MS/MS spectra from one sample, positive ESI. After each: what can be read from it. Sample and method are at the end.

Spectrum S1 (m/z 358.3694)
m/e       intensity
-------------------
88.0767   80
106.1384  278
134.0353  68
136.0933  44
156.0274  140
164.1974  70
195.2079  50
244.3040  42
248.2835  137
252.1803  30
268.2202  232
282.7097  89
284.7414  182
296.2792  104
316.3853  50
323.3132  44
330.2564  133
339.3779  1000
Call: Composition C22H48NO2+; not identified further. A better scan would help confirm this. Much of the strong signal is not assigned to this ion. Retention time: 23.1 min.

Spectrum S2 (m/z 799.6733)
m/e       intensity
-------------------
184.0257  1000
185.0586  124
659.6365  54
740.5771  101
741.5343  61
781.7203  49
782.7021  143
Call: Tentative composition C46H92N2O6P+. A better scan would help confirm this. Retention time: 22.9 min.

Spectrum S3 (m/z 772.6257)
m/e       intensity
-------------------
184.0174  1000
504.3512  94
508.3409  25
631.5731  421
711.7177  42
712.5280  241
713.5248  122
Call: C44H87NO7P+; most likely C44H86NO7P as [M+H]+. No structure assigned. Likely class: Glycerophospholipids. A better scan would help confirm this. Retention time: 23.0 min.
Annotated peaks: 184.0174 = C7H7NO3P+

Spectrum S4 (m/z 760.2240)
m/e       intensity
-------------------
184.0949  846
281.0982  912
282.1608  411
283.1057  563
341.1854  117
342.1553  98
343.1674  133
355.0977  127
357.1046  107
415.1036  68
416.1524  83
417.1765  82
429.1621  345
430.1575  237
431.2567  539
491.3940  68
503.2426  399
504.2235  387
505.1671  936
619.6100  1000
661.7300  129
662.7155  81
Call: Likely siloxane background ion. A better scan would help confirm this. Retention time: 23.0 min.

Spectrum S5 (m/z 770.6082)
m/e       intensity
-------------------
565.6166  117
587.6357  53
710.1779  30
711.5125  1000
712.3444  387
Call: Tentative composition C44H85NO7P+. Much of the strong signal is not assigned to this ion. Retention time: 23.0 min.

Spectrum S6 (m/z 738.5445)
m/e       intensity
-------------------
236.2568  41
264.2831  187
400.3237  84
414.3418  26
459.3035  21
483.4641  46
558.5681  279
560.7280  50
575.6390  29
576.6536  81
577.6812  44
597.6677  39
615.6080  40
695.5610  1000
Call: Composition C40H78NNaO7P+; not identified further. A better scan would help confirm this. Retention time: 22.7 min.

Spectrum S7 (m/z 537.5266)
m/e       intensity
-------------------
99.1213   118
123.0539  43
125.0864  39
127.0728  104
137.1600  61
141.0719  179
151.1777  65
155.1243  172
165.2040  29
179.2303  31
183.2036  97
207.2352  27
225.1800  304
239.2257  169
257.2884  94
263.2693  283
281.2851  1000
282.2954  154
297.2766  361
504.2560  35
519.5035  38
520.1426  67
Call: Tentative composition C35H69O3+. Retention time: 22.7 min.

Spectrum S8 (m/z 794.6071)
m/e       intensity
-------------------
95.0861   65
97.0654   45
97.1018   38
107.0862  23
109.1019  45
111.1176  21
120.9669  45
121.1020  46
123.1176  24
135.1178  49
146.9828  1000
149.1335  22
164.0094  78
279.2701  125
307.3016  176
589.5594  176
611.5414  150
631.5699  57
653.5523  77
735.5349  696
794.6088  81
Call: Tentatively the lipid PC O-36:2 (C44H86NO7P, [M+Na]+). Retention time: 22.9 min.
Annotated peaks: 95.0861 = C7H11+; 97.0654 = C6H9O+; 109.1019 = C8H13+; 121.1020 = C9H13+; 135.1178 = C10H15+; 146.9828 = C2H5NaO4P+; 164.0094 = C2H8NNaO4P+; 279.2701 = C19H35O+; 307.3016 = C21H39O+; 589.5594 = C39H73O3+; 631.5699 = C41H75O4+; 735.5349 = C41H77NaO7P+ (C3H9N lost); 794.6088 = C44H86NNaO7P+ (precursor)

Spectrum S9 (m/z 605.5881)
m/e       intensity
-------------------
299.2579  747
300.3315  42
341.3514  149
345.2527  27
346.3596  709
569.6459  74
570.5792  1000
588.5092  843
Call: Likely inorganic or metal-containing ion. A better scan would help confirm this. Retention time: 22.8 min.

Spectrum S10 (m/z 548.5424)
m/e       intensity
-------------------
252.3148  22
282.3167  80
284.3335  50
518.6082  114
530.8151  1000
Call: Composition C36H70NO2+; not identified further. A better scan would help confirm this. Much of the strong signal is not assigned to this ion. Retention time: 22.6 min.

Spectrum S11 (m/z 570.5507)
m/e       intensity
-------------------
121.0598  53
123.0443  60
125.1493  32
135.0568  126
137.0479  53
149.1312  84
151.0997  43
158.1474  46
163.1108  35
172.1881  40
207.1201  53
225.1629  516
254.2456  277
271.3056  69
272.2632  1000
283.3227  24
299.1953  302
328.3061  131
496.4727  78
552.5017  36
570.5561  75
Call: Tentative composition C35H72NO4+. A better scan would help confirm this. Much of the strong signal is not assigned to this ion. Retention time: 22.9 min.

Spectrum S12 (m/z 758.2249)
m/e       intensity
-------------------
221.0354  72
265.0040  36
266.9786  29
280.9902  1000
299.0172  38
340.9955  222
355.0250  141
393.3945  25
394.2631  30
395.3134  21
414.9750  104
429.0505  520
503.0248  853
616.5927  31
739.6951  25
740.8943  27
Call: Likely siloxane background ion. A better scan would help confirm this. Retention time: 23.0 min.

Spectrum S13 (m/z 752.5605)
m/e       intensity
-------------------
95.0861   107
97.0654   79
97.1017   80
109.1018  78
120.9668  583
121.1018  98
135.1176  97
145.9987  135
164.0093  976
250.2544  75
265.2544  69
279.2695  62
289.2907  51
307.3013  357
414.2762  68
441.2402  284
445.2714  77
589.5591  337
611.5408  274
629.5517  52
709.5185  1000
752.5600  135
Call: C41H80NNaO7P+; most likely C41H80NO7P as [M+Na]+. No structure assigned. A better scan would help confirm this. Retention time: 23.3 min.
Annotated peaks: 95.0861 = C7H11+; 97.0654 = C6H9O+; 97.1017 = C7H13+; 109.1018 = C8H13+; 121.1018 = C9H13+; 135.1176 = C10H15+; 145.9987 = C2H6NNaO3P+; 164.0093 = C2H8NNaO4P+; 250.2544 = C17H32N+; 265.2544 = C18H33O+; 279.2695 = C19H35O+; 289.2907 = C21H37+; 307.3013 = C21H39O+; 414.2762 = C20H42NNaO4P+; 441.2402 = C21H39NaO6P+; 445.2714 = C21H43NaO6P+; 589.5591 = C39H73O3+; 611.5408 = C39H72NaO3+; 629.5517 = C39H74NaO4+; 709.5185 = C39H75NaO7P+ (C2H5N lost); 752.5600 = C41H80NNaO7P+ (precursor)

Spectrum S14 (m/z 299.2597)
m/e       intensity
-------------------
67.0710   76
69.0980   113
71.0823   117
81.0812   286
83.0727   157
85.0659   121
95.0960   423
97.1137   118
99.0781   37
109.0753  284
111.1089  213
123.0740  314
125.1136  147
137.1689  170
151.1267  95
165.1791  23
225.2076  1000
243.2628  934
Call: Composition C18H35O3+; not identified further. A better scan would help confirm this. Much of the strong signal is not assigned to this ion. Retention time: 22.9 min.

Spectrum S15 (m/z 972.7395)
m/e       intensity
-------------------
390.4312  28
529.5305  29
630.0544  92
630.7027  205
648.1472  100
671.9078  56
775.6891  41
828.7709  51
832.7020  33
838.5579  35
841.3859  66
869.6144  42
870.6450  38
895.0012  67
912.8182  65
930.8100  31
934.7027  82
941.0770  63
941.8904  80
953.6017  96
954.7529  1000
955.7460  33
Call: Tentative composition C54H102NO13+. A better scan would help confirm this. Retention time: 23.2 min.

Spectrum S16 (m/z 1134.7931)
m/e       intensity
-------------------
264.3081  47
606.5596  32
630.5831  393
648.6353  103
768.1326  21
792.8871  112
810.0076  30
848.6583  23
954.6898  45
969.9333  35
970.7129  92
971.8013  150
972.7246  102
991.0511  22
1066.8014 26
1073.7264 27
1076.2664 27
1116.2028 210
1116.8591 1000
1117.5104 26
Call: Tentative composition C60H112NO18+. A better scan would help confirm this. Retention time: 22.9 min.

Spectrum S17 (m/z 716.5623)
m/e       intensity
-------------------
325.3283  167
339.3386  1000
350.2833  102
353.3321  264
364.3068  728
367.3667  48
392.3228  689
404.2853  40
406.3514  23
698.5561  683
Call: Tentative composition C40H79NO7P+. Retention time: 22.6 min.

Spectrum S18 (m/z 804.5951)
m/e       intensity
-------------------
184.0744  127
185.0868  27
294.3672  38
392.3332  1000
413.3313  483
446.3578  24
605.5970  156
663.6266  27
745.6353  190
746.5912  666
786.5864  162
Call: Composition C47H83NO7P+; not identified further. Likely class: Glycerophospholipids. A better scan would help confirm this. Retention time: 22.5 min.
Annotated peaks: 184.0744 = C5H15NO4P+; 392.3332 = C28H42N+; 413.3313 = C27H43NO2+•; 746.5912 = C45H81NO5P+ (C2H2O2 lost); 786.5864 = C47H81NO6P+ (H2O lost)

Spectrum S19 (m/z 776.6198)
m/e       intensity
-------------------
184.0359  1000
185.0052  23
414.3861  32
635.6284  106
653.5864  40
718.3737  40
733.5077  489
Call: Tentative composition C43H87NO8P+. A better scan would help confirm this. Retention time: 22.8 min.

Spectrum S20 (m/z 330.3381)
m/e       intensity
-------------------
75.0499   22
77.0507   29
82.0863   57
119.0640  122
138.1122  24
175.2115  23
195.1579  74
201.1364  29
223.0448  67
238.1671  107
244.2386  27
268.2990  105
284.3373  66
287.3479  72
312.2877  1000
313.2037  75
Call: Tentative composition C20H44NO2+. Much of the strong signal is not assigned to this ion. Retention time: 23.1 min.

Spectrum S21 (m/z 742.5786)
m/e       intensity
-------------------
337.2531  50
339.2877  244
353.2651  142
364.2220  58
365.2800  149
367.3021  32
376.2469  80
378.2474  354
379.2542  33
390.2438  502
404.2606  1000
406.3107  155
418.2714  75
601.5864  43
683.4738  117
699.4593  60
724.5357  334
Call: Tentative composition C42H81NO7P+. Retention time: 22.7 min.

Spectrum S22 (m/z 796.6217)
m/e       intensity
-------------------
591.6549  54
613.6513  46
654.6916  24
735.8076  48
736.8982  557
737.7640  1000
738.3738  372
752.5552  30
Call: Tentative composition C44H88NNaO7P+. A better scan would help confirm this. Much of the strong signal is not assigned to this ion. Retention time: 23.0 min.

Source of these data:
Sample origin: Homo sapiens
MS platform: LTQ Orbitrap Velos
Strain: HEK293T
Treatment: viral protein NSP10 plasmid
Material: cells
Time: 48 h
Data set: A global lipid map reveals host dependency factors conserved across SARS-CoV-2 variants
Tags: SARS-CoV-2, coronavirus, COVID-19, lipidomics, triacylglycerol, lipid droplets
